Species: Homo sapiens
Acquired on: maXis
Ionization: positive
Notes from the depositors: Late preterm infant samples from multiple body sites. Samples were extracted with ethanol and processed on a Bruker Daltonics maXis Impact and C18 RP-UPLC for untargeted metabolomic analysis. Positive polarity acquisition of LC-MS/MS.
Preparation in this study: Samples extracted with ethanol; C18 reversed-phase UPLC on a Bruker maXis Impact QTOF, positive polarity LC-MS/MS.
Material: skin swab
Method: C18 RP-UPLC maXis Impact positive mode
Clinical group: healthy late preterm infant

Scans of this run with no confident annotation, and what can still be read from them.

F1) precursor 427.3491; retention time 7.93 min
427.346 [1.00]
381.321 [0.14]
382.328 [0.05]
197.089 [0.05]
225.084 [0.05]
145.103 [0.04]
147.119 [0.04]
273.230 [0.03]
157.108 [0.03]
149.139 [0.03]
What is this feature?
Neutral losses: CH3NO to 382.328. Low-mass fragments fit 149.139 C5H17N4O+. No formula scored well. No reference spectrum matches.

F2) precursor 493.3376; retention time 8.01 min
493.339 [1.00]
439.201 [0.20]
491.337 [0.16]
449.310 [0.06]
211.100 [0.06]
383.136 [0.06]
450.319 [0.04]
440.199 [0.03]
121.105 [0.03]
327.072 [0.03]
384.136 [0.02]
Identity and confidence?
Best ion formula, uncertain: C29H46N2NaO3+. Another ion of the same compound would help confirm this.

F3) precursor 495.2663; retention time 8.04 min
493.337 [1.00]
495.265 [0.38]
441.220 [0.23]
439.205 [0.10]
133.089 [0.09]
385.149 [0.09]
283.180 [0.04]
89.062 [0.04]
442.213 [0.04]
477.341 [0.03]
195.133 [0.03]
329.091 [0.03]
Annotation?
Ion formula C30H40O4P+; adduct and structure open. A better scan would help confirm this. Some main peaks are unassigned, so the spectrum may be mixed.

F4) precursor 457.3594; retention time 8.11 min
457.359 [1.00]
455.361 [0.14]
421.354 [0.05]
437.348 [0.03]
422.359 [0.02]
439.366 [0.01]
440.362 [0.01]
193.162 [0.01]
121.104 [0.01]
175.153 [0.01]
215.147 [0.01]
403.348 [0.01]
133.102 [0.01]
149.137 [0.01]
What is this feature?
Best ion formula, uncertain: C30H47O3+. The selected precursor is its M+2 isotope peak.

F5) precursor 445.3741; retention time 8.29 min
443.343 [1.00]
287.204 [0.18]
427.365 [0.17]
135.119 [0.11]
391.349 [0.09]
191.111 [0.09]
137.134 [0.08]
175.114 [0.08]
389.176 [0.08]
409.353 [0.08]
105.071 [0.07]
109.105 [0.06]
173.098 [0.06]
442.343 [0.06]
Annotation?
Neutral losses: H2O to 427.365. Low-mass fragments fit 137.134 C10H17+. No formula scored well. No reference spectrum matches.

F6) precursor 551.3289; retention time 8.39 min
551.328 [1.00] (C33H44FN2O4+ precursor)
477.251 [0.12] (C29H34FN2O3+)
549.311 [0.08]
449.259 [0.07]
549.378 [0.04]
451.272 [0.04]
495.266 [0.04] (C29H36FN2O4+)
393.201 [0.02] (C24H26FN2O2+)
548.381 [0.02]
Which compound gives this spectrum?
Ion C33H44FN2O4+, likely [M+H]+ of C33H43FN2O4; structure open. A better scan would help confirm this. (p = 0.71).
Possible structures for C33H43FN2O4 [M+H]+ (probability): Cc1nc2c(cc(C3CCC(C)(C)CC3)n2C)c(-c2cc(F)c3c(c2C)CCCO3)c1C(OC(C)(C)C)C(=O)O (0.27) | something else (0.73)

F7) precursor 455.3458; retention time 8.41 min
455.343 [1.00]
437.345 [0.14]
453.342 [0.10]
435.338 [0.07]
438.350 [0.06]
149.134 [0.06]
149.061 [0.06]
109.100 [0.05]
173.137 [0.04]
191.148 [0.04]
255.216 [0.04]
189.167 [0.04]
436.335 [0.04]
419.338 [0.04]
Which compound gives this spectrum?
Neutral losses: HF to 435.338. Low-mass fragments fit 149.134 C11H17+. No formula scored well. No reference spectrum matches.

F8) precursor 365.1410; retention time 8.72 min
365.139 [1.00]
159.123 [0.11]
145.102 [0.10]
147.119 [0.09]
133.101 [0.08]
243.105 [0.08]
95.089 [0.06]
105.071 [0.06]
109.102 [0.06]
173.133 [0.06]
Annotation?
Best ion formula, uncertain: C22H21O5+.

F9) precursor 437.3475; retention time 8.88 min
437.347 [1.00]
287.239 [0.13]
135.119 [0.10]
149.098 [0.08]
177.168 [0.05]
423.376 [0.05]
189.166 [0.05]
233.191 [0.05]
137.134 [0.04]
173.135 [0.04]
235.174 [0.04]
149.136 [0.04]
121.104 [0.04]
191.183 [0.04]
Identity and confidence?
Ion formula C30H45O2+; adduct and structure open. A better scan would help confirm this.

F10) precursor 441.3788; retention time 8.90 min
441.378 [1.00] (C30H49O2+ precursor)
287.241 [0.11] (C20H31O+)
149.097 [0.05] (C10H13O+)
135.118 [0.05] (C10H15+)
235.172 [0.04] (C15H23O2+)
189.166 [0.04] (C14H21+)
177.166 [0.04] (C13H21+)
233.191 [0.04] (C16H25O+)
149.135 [0.04]
438.349 [0.03]
423.369 [0.03]
191.183 [0.03]
95.089 [0.03]
123.119 [0.03]
Best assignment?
Best ion formula, uncertain: C30H49O2+. A better scan would help confirm this. (p = 0.85).
Possible structures for C30H48O2 [M+H]+ (probability): 11-oxo-alpha-amyrin, CC1CCC2(C)CCC3(C)C(=CC(=O)C4C5(C)CCC(O)C(C)(C)C5CCC43C)C2C1C (0.12) | 11-oxo-beta-amyrin, CC1(C)CCC2(C)CCC3(C)C(=CC(=O)C4C5(C)CCC(O)C(C)(C)C5CCC43C)C2C1 (0.10) | something else (0.78)

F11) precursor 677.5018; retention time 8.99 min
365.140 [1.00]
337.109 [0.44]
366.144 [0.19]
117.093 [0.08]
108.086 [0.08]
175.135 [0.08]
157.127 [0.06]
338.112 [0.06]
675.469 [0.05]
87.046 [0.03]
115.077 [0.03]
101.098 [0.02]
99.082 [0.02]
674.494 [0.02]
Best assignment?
Best ion formula, uncertain: C37H70N2NaO7+. A better scan would help confirm this.

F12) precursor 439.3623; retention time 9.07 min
439.362 [1.00] (C30H47O2+ precursor)
149.097 [0.08] (C10H13O+)
287.239 [0.06] (C20H31O+)
437.347 [0.06]
95.088 [0.05]
233.159 [0.04]
421.351 [0.04] (C30H45O+)
301.225 [0.04]
193.162 [0.03]
163.116 [0.03]
121.103 [0.03] (C9H13+)
107.086 [0.03] (C8H11+)
175.153 [0.03]
109.102 [0.03] (C8H13+)
What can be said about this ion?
Ion formula C30H47O2+; adduct and structure open. A better scan would help confirm this. (p = 0.94)

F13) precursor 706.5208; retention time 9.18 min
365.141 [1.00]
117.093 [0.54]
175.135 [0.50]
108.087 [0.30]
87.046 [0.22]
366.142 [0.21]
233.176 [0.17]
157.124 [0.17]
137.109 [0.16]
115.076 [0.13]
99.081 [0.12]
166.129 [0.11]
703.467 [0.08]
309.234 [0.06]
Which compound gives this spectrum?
Best ion formula, uncertain: C41H73NO6P+. Another ion of the same compound would help confirm this.

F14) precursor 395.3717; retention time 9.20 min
159.119 [1.00]
145.102 [0.95] (C11H13+)
395.370 [0.91] (C29H47+ precursor)
147.118 [0.65] (C11H15+)
133.103 [0.45] (C10H13+)
173.135 [0.34]
95.087 [0.31] (C7H11+)
131.087 [0.30] (C10H11+)
109.103 [0.28] (C8H13+)
161.134 [0.24] (C12H17+)
105.071 [0.24] (C8H9+)
199.150 [0.22] (C15H19+)
81.071 [0.21] (C6H9+)
149.133 [0.21] (C11H17+)
What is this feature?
Best ion formula, uncertain: C29H47+. Likely class: Steroids and steroid derivatives. A better scan would help confirm this. (p = 0.84).
Possible structures (probability): Ikshusterol, CCC(CCC(C)C1CCC2C3C(O)C=C4CC(O)CCC4(C)C3CCC12C)C(C)C as [M+H-2H2O]+ (0.13) | Stigmast-4-ene-3,6-diol, CCC(CCC(C)C1CCC2C3CC(O)C4=CC(O)CCC4(C)C3CCC12C)C(C)C as [M+H-2H2O]+ (0.03) | CCC(CCC(C)C1CCC2C3C=CC4=CC=CCC4(C)C3CCC12C)C(C)C as [M+H]+ (0.03) | something else (0.81)

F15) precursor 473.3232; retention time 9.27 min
361.196 [1.00] (C21H30O3P+)
305.132 [0.57] (C17H22O3P+)
362.198 [0.30]
417.260 [0.20] (C25H38O3P+)
249.068 [0.19]
418.265 [0.10]
337.109 [0.07]
306.134 [0.07]
363.195 [0.07]
471.348 [0.06]
307.114 [0.06]
251.049 [0.05]
What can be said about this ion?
Best ion formula, uncertain: C29H46O3P+. A better scan would help confirm this. (p = 0.72).
Possible structures for C29H45O3P [M+H]+ (probability): CC(C)(C)c1ccc(OP(C)(=O)Oc2ccc(C(C)(C)C)cc2C(C)(C)C)c(C(C)(C)C)c1 (0.16) | bis(2,4-ditert-butylphenyl) methyl phosphite, COP(Oc1ccc(C(C)(C)C)cc1C(C)(C)C)Oc1ccc(C(C)(C)C)cc1C(C)(C)C (0.09) | Cc1cc(C(C)(C)C)c(OP(O)Oc2ccc(C(C)(C)C)cc2C(C)(C)C)c(C(C)(C)C)c1 (0.07) | something else (0.68)
